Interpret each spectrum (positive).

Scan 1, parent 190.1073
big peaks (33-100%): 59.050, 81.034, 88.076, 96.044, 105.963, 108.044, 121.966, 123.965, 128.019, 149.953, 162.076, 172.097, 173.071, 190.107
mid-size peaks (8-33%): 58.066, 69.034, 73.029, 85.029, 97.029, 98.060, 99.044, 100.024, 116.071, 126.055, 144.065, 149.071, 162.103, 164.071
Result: Precursor loses H2O to 172.097, C2H4 to 162.076, C2H6O to 144.065, C3H9NO2 to 99.044. Fragments with one fitting formula: 162.103 C9H12N3+, 144.065 C6H10NO3+, 116.071 C5H10NO2+, 99.044 C5H7O2+, 98.060 C5H8NO+, 88.076 C4H10NO+, 85.029 C4H5O2+, 73.029 C3H5O2+, 69.034 C4H5O+, 59.050 C3H7O+, 58.066 C3H8N+. Formula: undetermined. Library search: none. Observed at 511 s.

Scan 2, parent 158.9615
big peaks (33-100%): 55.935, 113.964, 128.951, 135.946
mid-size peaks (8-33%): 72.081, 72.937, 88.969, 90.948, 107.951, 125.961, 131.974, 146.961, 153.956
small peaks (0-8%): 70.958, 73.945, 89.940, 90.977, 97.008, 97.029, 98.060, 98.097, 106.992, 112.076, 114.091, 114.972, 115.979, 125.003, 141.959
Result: Reads as inorganic or metal-containing ion. (p = 0.80). Observed at 505 s.

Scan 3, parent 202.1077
big peaks (33-100%): 73.029 [C3H5O2+ loss of C6H11NO2], 128.143, 130.086 [C6H12NO2+ loss of C3H4O2], 161.082, 202.108 [C9H16NO4+ precursor]
mid-size peaks (8-33%): 120.056, 129.147, 179.093
small peaks (0-8%): 68.050, 74.032, 79.029, 81.045, 84.081, 86.096 [C5H12N+ loss of C4H4O4], 93.045, 100.112, 117.987, 119.061, 121.064, 121.076, 122.071, 124.087, 131.090, 134.071, 162.085, 163.098, 184.884
Result: Composition C9H16NO4+; not identified further. This scan alone may not settle the call. (p = 0.98). Observed at 475 s.

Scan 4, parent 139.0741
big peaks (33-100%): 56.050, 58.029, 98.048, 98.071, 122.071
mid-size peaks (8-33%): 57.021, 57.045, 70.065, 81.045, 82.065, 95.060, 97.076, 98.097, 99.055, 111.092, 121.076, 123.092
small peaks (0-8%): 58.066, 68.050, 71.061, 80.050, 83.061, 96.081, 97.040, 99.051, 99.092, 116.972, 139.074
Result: Fragments with one fitting formula: 122.071 C6H8N3+, 99.055 C4H7N2O+, 98.071 C4H8N3+, 97.076 C5H9N2+, 95.060 C5H7N2+, 82.065 C5H8N+, 81.045 C4H5N2+, 71.061 C3H7N2+, 70.065 C4H8N+, 58.066 C3H8N+. Formula: undetermined. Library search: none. Observed at 468 s.

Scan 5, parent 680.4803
big peaks (33-100%): 57.070 [C4H9+], 383.141 [C22H24O4P+], 439.203 [C26H32O4P+], 495.266 [C30H40O4P+ loss of C12H27N], 496.270, 551.330 [C34H48O4P+ loss of C8H19N]
mid-size peaks (8-33%): 67.055 [C5H7+], 71.049 [C4H7O+], 81.070 [C6H9+], 85.101 [C6H13+], 95.086 [C7H11+], 109.101 [C8H13+], 327.078 [C18H16O4P+], 383.316, 440.206, 552.331, 607.393 [C38H56O4P+ loss of C4H11N], 608.395, 638.445
small peaks (0-8%): 82.960, 152.047 [C4H11NO3P+], 214.958, 407.316, 606.097, 609.682
Result: Likely formula C42H63O4P ([M+NH4]+, ion C42H67NO4P+). (p = 0.94). Observed at 479 s.
Chance of each structure for C42H63O4P [M+NH4]+: 0.30 Tris(2,4-di-tert-butylphenyl)phosphate, CC(C)(C)c1ccc(OP(=O)(Oc2ccc(C(C)(C)C)cc2C(C)(C)C)Oc2ccc(C(C)(C)C)cc2C(C)(C)C)c(C(C)(C)C)c1 | 0.06 tris(3,5-ditert-butylphenyl) phosphate, CC(C)(C)c1cc(OP(=O)(Oc2cc(C(C)(C)C)cc(C(C)(C)C)c2)Oc2cc(C(C)(C)C)cc(C(C)(C)C)c2)cc(C(C)(C)C)c1 | 0.64 other

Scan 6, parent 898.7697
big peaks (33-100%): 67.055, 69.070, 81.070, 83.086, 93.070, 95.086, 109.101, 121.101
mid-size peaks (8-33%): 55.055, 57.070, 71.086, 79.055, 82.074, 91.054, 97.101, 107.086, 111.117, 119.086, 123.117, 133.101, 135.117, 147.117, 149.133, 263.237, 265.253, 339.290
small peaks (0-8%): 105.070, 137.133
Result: Fragments with one fitting formula: 149.133 C11H17+, 147.117 C11H15+, 137.133 C10H17+, 135.117 C10H15+, 133.101 C10H13+, 123.117 C9H15+, 121.101 C9H13+, 119.086 C9H11+, 111.117 C8H15+, 109.101 C8H13+, 107.086 C8H11+, 105.070 C8H9+, 97.101 C7H13+, 95.086 C7H11+, 93.070 C7H9+, 91.054 C7H7+, 83.086 C6H11+, 81.070 C6H9+, 79.055 C6H7+, 71.086 C5H11+, 69.070 C5H9+, 67.055 C5H7+, 57.070 C4H9+, 55.055 C4H7+. Formula: undetermined. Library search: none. Observed at 463 s.

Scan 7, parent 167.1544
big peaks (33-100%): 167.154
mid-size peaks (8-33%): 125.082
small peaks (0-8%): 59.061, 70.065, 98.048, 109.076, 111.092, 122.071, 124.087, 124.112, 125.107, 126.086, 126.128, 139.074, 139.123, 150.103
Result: Ion formula probably C10H19N2+. Another ion of the same compound would help confirm this. Observed at 475 s.

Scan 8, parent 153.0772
big peaks (33-100%): 111.067 [C4H7N4+ loss of C2H2O], 112.051 [C4H6N3O+ loss of C2H3N], 112.087, 136.087
mid-size peaks (8-33%): 59.061 [C2H7N2+ loss of C4H2N2O], 70.040, 70.065 [C4H8N+ loss of C2HN3O], 71.061 [C3H7N2+ loss of C3H2N2O], 72.045 [C3H6NO+ loss of C3H3N3], 85.040 [C3H5N2O+ loss of C3H4N2], 85.076 [C4H9N2+ loss of C2N2O], 95.060 [C5H7N2+ loss of CH2N2O], 108.044, 109.076, 110.071 [C5H8N3+ loss of HNCO], 111.079, 111.092, 138.066
small peaks (0-8%): 58.066 [C3H8N+ loss of C3HN3O], 68.050 [C4H6N+ loss of C2H3N3O], 95.024 [C4H3N2O+ loss of C2H6N2], 113.054, 113.071 [C5H9N2O+ loss of CN2], 113.090, 125.071, 126.055, 126.103, 137.107
Result: Ion formula probably C6H9N4O+. (p = 0.85). Observed at 468 s.

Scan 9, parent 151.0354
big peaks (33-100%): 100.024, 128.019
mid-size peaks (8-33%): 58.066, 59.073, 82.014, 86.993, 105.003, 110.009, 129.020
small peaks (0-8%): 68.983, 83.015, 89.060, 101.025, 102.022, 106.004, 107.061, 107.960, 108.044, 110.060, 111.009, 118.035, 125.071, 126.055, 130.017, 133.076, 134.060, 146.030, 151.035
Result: Probably not a sample metabolite as such: magnesium adduct ion, MgC5H7N2O2+. This scan alone may not settle the call. (p = 0.77). Observed at 507 s.

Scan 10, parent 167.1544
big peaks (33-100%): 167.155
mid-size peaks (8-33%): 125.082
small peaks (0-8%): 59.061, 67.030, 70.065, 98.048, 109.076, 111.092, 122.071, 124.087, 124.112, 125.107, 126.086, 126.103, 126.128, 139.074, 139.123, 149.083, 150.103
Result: Ion formula probably C10H19N2+. Another ion of the same compound would help confirm this. Observed at 465 s.

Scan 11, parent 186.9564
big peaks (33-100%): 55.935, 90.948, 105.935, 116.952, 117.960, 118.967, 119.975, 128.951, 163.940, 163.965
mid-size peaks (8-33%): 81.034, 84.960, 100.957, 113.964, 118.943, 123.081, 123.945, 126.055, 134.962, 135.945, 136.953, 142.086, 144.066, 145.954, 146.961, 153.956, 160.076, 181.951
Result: Reads as inorganic or metal-containing ion. (p = 0.80). Observed at 508 s.

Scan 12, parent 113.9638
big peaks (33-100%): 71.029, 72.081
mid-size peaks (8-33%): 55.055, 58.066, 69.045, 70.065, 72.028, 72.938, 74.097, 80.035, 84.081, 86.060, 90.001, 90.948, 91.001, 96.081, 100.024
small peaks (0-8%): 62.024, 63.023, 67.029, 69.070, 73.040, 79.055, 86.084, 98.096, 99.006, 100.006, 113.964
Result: Formula: undetermined. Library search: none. Observed at 497 s.

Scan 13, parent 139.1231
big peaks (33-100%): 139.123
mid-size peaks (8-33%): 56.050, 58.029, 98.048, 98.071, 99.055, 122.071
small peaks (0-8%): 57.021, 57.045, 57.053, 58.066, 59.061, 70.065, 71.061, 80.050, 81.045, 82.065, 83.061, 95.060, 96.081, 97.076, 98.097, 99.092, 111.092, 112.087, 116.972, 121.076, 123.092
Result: Ion formula probably C8H15N2+. This scan alone may not settle the call. Observed at 481 s.

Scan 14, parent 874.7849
big peaks (33-100%): 57.070 [C4H9+], 67.055 [C5H7+], 69.070 [C5H9+], 71.086 [C5H11+], 81.070 [C6H9+], 83.086 [C6H11+], 95.086 [C7H11+], 109.101 [C8H13+]
mid-size peaks (8-33%): 55.055 [C4H7+], 79.055 [C6H7+], 85.101 [C6H13+], 93.070 [C7H9+], 97.101 [C7H13+], 107.086 [C8H11+], 121.101 [C9H13+], 123.117 [C9H15+], 135.117 [C10H15+], 137.133 [C10H17+], 149.133 [C11H17+], 263.237 [C18H31O+], 313.275 [C19H37O3+], 575.503 [C37H67O4+], 577.520 [C37H69O4+]
small peaks (0-8%): 91.054 [C7H7+], 96.089, 111.117 [C8H15+], 133.101 [C10H13+], 576.506
Result: Ion formula probably C55H104NO6+. Observed at 467 s.

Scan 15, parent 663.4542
big peaks (33-100%): 57.070 [C4H9+ from *C(C)(C)C], 383.141 [C22H24O4P+], 439.203 [C26H32O4P+], 495.267 [C30H40O4P+ loss of C12H24], 496.270, 551.329 [C34H48O4P+ loss of C8H16]
mid-size peaks (8-33%): 327.079 [C18H16O4P+], 384.144, 440.206, 552.334, 599.060, 607.390 [C38H56O4P+ loss of C4H8], 652.800
small peaks (0-8%): 61.936, 118.039, 189.049, 201.854, 205.220, 275.027, 307.111 [C16H20O4P+], 437.021, 497.273, 551.152, 553.432, 654.845
Result: [M+H]+ of C42H63O4P, probably Tris(2,4-di-tert-butylphenyl)phosphate, CC(C)(C)c1ccc(OP(=O)(Oc2ccc(C(C)(C)C)cc2C(C)(C)C)Oc2ccc(C(C)(C)C)cc2C(C)(C)C)c(C(C)(C)C)c1. (p = 0.80). Observed at 479 s.
Chance of each structure for C42H63O4P [M+H]+: 0.80 Tris(2,4-di-tert-butylphenyl)phosphate, CC(C)(C)c1ccc(OP(=O)(Oc2ccc(C(C)(C)C)cc2C(C)(C)C)Oc2ccc(C(C)(C)C)cc2C(C)(C)C)c(C(C)(C)C)c1 | 0.20 other

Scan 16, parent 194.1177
big peaks (33-100%): 135.044 [C8H7O2+ loss of C3H9N], 194.118 [C11H16NO2+ precursor]
mid-size peaks (8-33%): 58.066 [C3H8N+ loss of C8H8O2], 89.060, 126.972, 149.962, 172.978
small peaks (0-8%): 51.941, 83.930, 84.938, 98.060 [C5H8NO+ loss of C6H8O], 109.959, 118.943, 119.951, 122.919, 125.964, 130.017, 131.951, 133.086, 136.048, 137.059 [C8H9O2+ loss of C3H7N], 144.983, 149.060 [C9H9O2+ loss of C2H7N], 170.973, 171.959, 178.086 [C10H12NO2+ loss of CH4], 187.129, 190.988
Result: Ion formula probably C11H16NO2+. (p = 0.66). Observed at 508 s.
Chance of each structure for C11H16NO2 [M]+: 0.28 (3-carboxyphenyl)methyl-trimethylazanium, C[N+](C)(C)Cc1cccc(C(=O)O)c1 | 0.05 (4-carboxyphenyl)methyl-trimethylazanium, C[N+](C)(C)Cc1ccc(C(=O)O)cc1 | 0.67 other

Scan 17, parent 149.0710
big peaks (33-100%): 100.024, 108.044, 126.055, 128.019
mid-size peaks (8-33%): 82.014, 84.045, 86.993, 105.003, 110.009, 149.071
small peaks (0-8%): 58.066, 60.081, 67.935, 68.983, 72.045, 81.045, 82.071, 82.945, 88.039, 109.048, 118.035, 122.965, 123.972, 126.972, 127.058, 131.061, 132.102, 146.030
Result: Ion formula probably C8H9N2O+. Some main peaks are unassigned, so the spectrum may be mixed. Observed at 494 s.

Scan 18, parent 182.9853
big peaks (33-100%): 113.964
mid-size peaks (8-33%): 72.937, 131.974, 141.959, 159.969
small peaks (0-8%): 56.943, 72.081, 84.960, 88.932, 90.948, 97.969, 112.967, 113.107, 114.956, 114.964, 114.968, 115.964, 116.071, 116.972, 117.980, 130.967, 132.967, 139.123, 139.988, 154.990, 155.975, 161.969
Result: Reads as inorganic or metal-containing ion. (p = 0.80). Observed at 506 s.

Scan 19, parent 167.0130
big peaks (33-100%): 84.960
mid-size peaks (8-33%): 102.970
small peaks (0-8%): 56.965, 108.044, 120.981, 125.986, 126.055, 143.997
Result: Reads as inorganic or metal-containing ion. (p = 0.80). Observed at 510 s.

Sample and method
MS platform: Q Exactive
Sample: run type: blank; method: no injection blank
